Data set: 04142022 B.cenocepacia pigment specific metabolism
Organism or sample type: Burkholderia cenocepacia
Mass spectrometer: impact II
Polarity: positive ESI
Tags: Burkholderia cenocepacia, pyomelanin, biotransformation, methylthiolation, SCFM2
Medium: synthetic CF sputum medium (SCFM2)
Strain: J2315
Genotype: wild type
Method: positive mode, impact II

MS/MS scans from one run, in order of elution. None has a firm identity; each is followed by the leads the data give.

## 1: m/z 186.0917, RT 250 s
115.0544	55 [C9H7+ (C3H5NO lost)]
143.0730	199 [C10H9N+•]
184.0948	68
186.0917	999 [precursor]
-> Ion C12H12NO+, likely [M+H]+ of C12H11NO; structure open.
Ranked candidates for C12H11NO [M+H]+: Pirfenidone, Cc1ccc(=O)n(-c2ccccc2)c1: 13% | not listed: 87%

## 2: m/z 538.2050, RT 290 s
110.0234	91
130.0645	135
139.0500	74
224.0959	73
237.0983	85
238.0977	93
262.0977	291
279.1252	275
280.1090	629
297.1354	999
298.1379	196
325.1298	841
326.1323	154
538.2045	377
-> Fragments with one fitting formula: 130.0645 C9H8N+, 110.0234 C5H4NO2+.

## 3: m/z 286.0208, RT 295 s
130.0653	235 [C9H8N+ (C2H4O4S2 lost)]
164.0167	113 [C8H6NOS+ (C3H6O3S lost)]
165.0244	108 [C8H7NOS+•]
178.0330	105
193.0201	155
198.0045	250 [C8H8NOS2+ (C3H4O3 lost)]
206.0277	262 [C10H8NO2S+ (CH4O2S lost)]
207.0339	145 [C10H9NO2S+•]
212.0190	78 [C9H10NOS2+ (C2H2O3 lost)]
222.0052	167
224.9918	130 [C9H7NO2S2+•]
240.0160	428
268.0094	80 [C11H10NO3S2+ (H2O lost)]
286.0210	999 [precursor]
-> Ion C11H12NO4S2+, likely [M+H]+ of C11H11NO4S2; structure open.

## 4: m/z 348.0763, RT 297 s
88.0759	60 [C4H10NO+]
120.0806	51 [C8H10N+]
199.0249	413 [C9H11OS2+ (C5H11NO2S lost)]
211.9969	285
213.0023	86
227.0204	220
245.9855	154
261.0078	999 [C10H13O2S3+ (C4H9NO lost)]
262.0092	96
263.0049	121
348.0759	102 [precursor]
-> Tentative composition C14H22NO3S3+.

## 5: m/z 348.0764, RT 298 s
70.0647	38
88.0753	52 [C4H10NO+]
171.0296	61 [C8H11S2+ (C6H11NO3S lost)]
199.0249	420 [C9H11OS2+ (C5H11NO2S lost)]
211.9963	259 [C9H8O2S2+•]
213.0033	74 [C9H9O2S2+ (C5H13NOS lost)]
227.0195	285 [C10H11O2S2+ (C4H11NOS lost)]
245.9843	193 [C9H10O2S3+•]
261.0074	999 [C10H13O2S3+ (C4H9NO lost)]
262.0091	135
263.0043	70
348.0764	139 [precursor]
-> Tentative composition C14H22NO3S3+.

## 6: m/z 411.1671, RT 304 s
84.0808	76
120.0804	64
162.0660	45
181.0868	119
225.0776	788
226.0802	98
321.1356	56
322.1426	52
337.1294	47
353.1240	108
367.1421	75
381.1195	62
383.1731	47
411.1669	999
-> Fragments with one fitting formula: 120.0804 C8H10N+, 84.0808 C5H10N+.

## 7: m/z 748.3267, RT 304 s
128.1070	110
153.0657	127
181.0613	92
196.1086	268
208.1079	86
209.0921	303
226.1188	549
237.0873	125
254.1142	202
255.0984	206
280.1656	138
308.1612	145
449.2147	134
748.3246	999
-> Fragments with one fitting formula: 128.1070 C7H14NO+.

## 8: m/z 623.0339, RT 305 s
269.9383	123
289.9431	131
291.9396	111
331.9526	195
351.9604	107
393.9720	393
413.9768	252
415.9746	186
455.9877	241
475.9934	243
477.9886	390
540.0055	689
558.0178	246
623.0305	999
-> Unknown.

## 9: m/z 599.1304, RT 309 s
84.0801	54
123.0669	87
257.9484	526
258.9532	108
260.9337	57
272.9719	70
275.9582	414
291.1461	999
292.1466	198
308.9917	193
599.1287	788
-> Candidate ion formulas, none certain: C22H28N2NaO16+ 0.16. Fragments with one fitting formula: 84.0801 C5H10N+.

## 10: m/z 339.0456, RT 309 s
86.0964	69 [C5H12N+]
123.0670	346 [C5H7N4+ from *Cc1cnc(N)nc1N]
187.0981	61 [C10H11N4+ (C3H5BrO2 lost)]
215.0926	112 [C11H11N4O+ (C2H5BrO lost)]
216.1011	122
231.0888	155
246.9984	57 [C12H10BrN+•]
259.0836	76
295.0205	102
306.0917	61
323.0141	550 [C12H12BrN4O2+ (CH4 lost)]
324.0182	112
325.0127	341
339.0453	999 [precursor]
-> Likely Brodimoprim, COc1cc(Cc2cnc(N)nc2N)cc(OC)c1Br (C13H15BrN4O2, [M+H]+). Class: Phenol ethers.
Ranked candidates for C13H15BrN4O2 [M+H]+: Brodimoprim, COc1cc(Cc2cnc(N)nc2N)cc(OC)c1Br: 77% | COc1cc(Cc2cnc(N)nc2N)cc(Br)c1OC: 12% | not listed: 11%

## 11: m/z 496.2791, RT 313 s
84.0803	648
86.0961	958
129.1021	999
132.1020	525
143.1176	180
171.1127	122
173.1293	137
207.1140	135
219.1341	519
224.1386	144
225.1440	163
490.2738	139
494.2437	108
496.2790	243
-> Fragments with one fitting formula: 132.1020 C6H14NO2+, 129.1021 C6H13N2O+, 86.0961 C5H12N+, 84.0803 C5H10N+.

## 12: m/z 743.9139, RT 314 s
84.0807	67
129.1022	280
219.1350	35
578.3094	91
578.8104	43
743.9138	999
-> Fragments with one fitting formula: 129.1022 C6H13N2O+, 84.0807 C5H10N+.

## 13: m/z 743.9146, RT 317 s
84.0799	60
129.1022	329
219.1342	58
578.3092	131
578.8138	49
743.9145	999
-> Fragments with one fitting formula: 129.1022 C6H13N2O+, 84.0799 C5H10N+.

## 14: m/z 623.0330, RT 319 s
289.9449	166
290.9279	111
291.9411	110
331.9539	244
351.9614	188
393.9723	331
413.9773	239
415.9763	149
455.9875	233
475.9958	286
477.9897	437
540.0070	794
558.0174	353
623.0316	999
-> No annotation.

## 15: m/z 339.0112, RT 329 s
86.9891	56 [C3H3OS+]
89.0589	61
189.0126	60
205.9748	43
217.0070	119
233.9673	79
235.0176	68 [C10H7N2O3S+ (C3H4O2S lost)]
246.9996	440 [C11H7N2OS2+ (C2H4O4 lost)]
248.0032	60
251.9802	51
274.9951	277 [C12H7N2O2S2+ (CH2O2 + H2O lost)]
293.0051	146 [C12H9N2O3S2+ (CH2O2 lost)]
321.0002	42 [C13H9N2O4S2+ (H2O lost)]
339.0102	999 [precursor]
-> Tentative composition C13H11N2O5S2+.

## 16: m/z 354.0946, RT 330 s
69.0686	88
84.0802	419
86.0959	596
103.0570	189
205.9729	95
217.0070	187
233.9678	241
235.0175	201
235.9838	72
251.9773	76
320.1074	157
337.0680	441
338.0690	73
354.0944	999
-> Candidate ion formulas, none certain: C15H20N3O3S2+ 0.79. Assuming C15H20N3O3S2+: main product ions: 337.0680 C15H17N2O3S2+, 320.1074 C15H18N3O3S+, 251.9773 C10H6NO3S2+, 235.9838 C10H6NO2S2+, 235.0175 C10H7N2O3S+, 103.0570 C5H11S+, 86.0959 C5H12N+, 84.0802 C5H10N+. Losses from the precursor: NH3 to 337.0680.

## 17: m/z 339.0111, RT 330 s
86.9892	63 [C3H3OS+]
105.0009	41 [C3H5O2S+]
189.0114	100 [C9H5N2OS+ (C4H6O4S lost)]
217.0071	157
233.9684	108
235.0180	84
246.9996	504 [C11H7N2OS2+ (C2H4O4 lost)]
248.0041	73
248.9973	45
251.9780	45 [C10H6NO3S2+ (C3H5NO2 lost)]
274.9951	291 [C12H7N2O2S2+ (CH2O2 + H2O lost)]
275.9985	39
293.0061	135
339.0104	999 [precursor]
-> Tentative composition C13H11N2O5S2+.

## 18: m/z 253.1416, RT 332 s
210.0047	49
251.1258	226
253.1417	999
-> Tentative composition C12H22NaO4+.

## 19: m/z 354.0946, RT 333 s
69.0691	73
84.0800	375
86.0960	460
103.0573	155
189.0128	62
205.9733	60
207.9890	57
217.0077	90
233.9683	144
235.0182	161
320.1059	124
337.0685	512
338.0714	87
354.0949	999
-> Losses from the precursor: H2S to 320.1059. Fragments with one fitting formula: 86.0960 C5H12N+, 84.0800 C5H10N+, 69.0691 C5H9+.

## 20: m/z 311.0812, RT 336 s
92.0487	257 [C6H6N+ from *c1ccc(N)cc1]
108.0444	428 [C6H6NO+]
154.0623	49
155.0683	54
156.0116	205 [C6H6NO2S+ from *S(=O)(=O)c1ccc(N)cc1]
156.0767	668 [C6H10N3O2+ from *Nc1cc(OC)nc(OC)n1]
157.0793	69
209.0795	202
311.0815	999 [precursor]
-> Likely Sulfadimethoxine, COc1cc(NS(=O)(=O)c2ccc(N)cc2)nc(OC)n1 (C12H14N4O4S, [M+H]+). Class: Benzene and substituted derivatives.
Ranked candidates for C12H14N4O4S [M+H]+: Sulfadimethoxine, COc1cc(NS(=O)(=O)c2ccc(N)cc2)nc(OC)n1: 76% | sulphamoprine, COc1cc(OC)nc(NS(=O)(=O)c2ccc(N)cc2)n1: 9% | Sulfadoxine, COc1ncnc(NS(=O)(=O)c2ccc(N)cc2)c1OC: 5% | not listed: 10%

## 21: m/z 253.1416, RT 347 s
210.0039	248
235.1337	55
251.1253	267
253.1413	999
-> Tentative composition C12H22NaO4+.

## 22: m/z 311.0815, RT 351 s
92.0490	242 [C6H6N+ from *c1ccc(N)cc1]
108.0442	439 [C6H6NO+]
120.0805	50 [C8H10N+ (C4H5N3O4S lost)]
154.0624	75 [C8H10O3+•]
156.0118	220 [C6H6NO2S+ from *S(=O)(=O)c1ccc(N)cc1]
156.0771	511 [C6H10N3O2+ from *Nc1cc(OC)nc(OC)n1]
157.0812	46
209.0789	210 [C9H11N3O3+•]
218.0251	69 [C9H6N4OS+•]
311.0815	999 [precursor]
-> Likely Sulfadimethoxine, COc1cc(NS(=O)(=O)c2ccc(N)cc2)nc(OC)n1 (C12H14N4O4S, [M+H]+). Class: Benzene and substituted derivatives.
Ranked candidates for C12H14N4O4S [M+H]+: Sulfadimethoxine, COc1cc(NS(=O)(=O)c2ccc(N)cc2)nc(OC)n1: 76% | sulphamoprine, COc1cc(OC)nc(NS(=O)(=O)c2ccc(N)cc2)n1: 9% | Sulfadoxine, COc1ncnc(NS(=O)(=O)c2ccc(N)cc2)c1OC: 5% | not listed: 10%

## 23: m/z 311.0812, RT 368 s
92.0492	224 [C6H6N+ from *c1ccc(N)cc1]
108.0442	399 [C6H6NO+]
154.0618	82 [C8H10O3+•]
155.0700	53 [C8H11O3+ (C4H4N4OS lost)]
156.0109	170 [C6H6NO2S+ from *S(=O)(=O)c1ccc(N)cc1]
156.0773	570
311.0815	999 [precursor]
-> Likely Sulfadimethoxine, COc1cc(NS(=O)(=O)c2ccc(N)cc2)nc(OC)n1 (C12H14N4O4S, [M+H]+). Class: Benzene and substituted derivatives.
Ranked candidates for C12H14N4O4S [M+H]+: Sulfadimethoxine, COc1cc(NS(=O)(=O)c2ccc(N)cc2)nc(OC)n1: 77% | sulphamoprine, COc1cc(OC)nc(NS(=O)(=O)c2ccc(N)cc2)n1: 9% | Sulfadoxine, COc1ncnc(NS(=O)(=O)c2ccc(N)cc2)c1OC: 5% | not listed: 9%

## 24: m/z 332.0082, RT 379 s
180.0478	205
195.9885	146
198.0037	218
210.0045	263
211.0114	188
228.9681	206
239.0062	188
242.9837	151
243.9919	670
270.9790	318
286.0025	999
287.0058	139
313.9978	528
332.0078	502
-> Losses from the precursor: H2O to 313.9978, CH2O2 to 286.0025.

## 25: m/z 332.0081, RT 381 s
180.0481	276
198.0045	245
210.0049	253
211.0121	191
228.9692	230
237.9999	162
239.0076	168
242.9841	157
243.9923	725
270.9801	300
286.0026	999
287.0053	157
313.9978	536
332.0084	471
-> Losses from the precursor: H2O to 313.9978, CH2O2 to 286.0026.

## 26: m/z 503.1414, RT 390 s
181.0862	406 [C10H13O3+]
232.0975	61 [C13H14NO3+]
254.0421	58
302.0296	115 [C15H12NO2S2+]
307.0673	62
317.0537	631 [C16H15NO2S2+•]
318.0564	118
381.1425	80
413.1284	99
427.1433	175
428.1508	135
445.1018	54
475.1486	142
503.1412	999 [precursor]
-> Ion C23H27N4O5S2+, likely [M+H]+ of C23H26N4O5S2; structure open.

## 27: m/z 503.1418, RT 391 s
181.0859	354 [C10H13O3+]
232.0967	75 [C13H14NO3+]
254.0432	56 [C14H8NO4+]
302.0296	91 [C15H12NO2S2+]
317.0532	608
318.0561	126
367.1238	61 [C16H23N4O2S2+ (C7H4O3 lost)]
381.1448	86
413.1281	92
427.1437	141
428.1516	135
445.1011	60 [C20H21N4O4S2+ (C3H6O lost)]
475.1484	124 [C22H27N4O4S2+ (CO lost)]
503.1414	999 [precursor]
-> Ion C23H27N4O5S2+, likely [M+H]+ of C23H26N4O5S2; structure open.

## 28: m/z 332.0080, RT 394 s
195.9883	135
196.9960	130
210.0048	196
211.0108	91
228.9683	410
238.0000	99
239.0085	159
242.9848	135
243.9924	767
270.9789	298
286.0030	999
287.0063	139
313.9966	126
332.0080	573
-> Losses from the precursor: H2O to 313.9966, CH2O2 to 286.0030.

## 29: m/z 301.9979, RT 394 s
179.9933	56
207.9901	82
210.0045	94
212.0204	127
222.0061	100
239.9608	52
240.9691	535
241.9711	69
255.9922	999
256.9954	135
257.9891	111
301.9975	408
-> Reads as metal adduct ion.
